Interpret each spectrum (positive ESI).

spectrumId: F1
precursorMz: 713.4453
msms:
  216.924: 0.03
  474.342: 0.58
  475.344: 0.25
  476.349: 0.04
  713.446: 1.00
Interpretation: Tentative composition C36H66NaO12+. This ion alone may not settle the call. Observed at 11.5 min.

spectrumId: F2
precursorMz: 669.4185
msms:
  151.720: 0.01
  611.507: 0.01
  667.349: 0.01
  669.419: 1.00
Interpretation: Tentative composition C34H62NaO11+. This ion alone may not settle the call. Observed at 11.1 min.

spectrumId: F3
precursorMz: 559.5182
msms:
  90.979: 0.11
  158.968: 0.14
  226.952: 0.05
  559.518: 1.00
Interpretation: Likely inorganic or metal-containing ion. A better scan would help confirm this. Observed at 11.9 min.

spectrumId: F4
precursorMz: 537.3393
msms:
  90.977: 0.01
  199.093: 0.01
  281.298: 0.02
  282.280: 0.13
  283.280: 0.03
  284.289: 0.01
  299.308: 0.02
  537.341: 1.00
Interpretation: Tentative composition C28H50NaO8+. This ion alone may not settle the call. Observed at 11.7 min.

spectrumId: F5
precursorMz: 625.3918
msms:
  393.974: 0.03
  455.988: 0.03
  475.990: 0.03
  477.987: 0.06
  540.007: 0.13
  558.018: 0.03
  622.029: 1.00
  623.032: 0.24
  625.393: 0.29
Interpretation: Tentative composition C32H58NaO10+. This ion alone may not settle the call. Much of the strong signal is not assigned to this ion. Observed at 10.5 min.

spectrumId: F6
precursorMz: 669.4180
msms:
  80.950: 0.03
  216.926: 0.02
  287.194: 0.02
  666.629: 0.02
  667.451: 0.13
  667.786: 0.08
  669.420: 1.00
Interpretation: Tentative composition C34H62NaO11+. This ion alone may not settle the call. Observed at 10.5 min.

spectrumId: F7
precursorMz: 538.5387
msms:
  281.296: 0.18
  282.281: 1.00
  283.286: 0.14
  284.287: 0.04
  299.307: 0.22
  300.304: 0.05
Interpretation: Tentative composition C34H69N2O2+. What was isolated is the M+1 isotope of that ion. Observed at 11.4 min.

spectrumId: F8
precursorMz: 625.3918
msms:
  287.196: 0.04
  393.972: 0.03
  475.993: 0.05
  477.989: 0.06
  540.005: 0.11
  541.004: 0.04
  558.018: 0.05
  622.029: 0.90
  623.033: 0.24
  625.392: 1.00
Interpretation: Tentative composition C32H58NaO10+. This ion alone may not settle the call. Much of the strong signal is not assigned to this ion. Observed at 11.8 min.

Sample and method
Source: Homo sapiens
MS platform: maXis
Preparation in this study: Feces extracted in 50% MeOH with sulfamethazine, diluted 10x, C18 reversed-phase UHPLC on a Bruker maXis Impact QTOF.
Run details: treatment: with buffer; extract: 50% methanol; method: C18 RP-UHPLC, Bruker maXis Impact; clinical group: HIV infection with opioid and methamphetamine addiction; material: feces
Project: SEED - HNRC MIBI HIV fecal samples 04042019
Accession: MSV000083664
